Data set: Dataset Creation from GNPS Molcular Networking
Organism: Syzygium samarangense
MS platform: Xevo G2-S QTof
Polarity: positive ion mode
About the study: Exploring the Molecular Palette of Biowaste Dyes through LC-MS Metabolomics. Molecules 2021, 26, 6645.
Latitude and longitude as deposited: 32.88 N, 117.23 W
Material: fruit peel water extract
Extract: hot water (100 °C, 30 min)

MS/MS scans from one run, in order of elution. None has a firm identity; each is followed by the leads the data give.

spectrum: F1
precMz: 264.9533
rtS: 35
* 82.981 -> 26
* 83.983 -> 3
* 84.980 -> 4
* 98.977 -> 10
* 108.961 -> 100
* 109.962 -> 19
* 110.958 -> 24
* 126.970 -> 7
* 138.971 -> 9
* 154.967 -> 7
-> Reads as inorganic or metal-containing ion. Confidence 0.80.

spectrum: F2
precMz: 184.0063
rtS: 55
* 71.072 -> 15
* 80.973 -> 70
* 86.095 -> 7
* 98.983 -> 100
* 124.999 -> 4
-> Reads as inorganic or metal-containing ion. Confidence 0.80.

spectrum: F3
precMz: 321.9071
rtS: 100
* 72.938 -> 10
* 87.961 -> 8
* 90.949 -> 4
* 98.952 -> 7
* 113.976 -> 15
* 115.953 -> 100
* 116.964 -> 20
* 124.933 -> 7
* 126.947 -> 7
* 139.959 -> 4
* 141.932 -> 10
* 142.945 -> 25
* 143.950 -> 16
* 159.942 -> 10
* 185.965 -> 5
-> Reads as inorganic or metal-containing ion. Confidence 0.80.
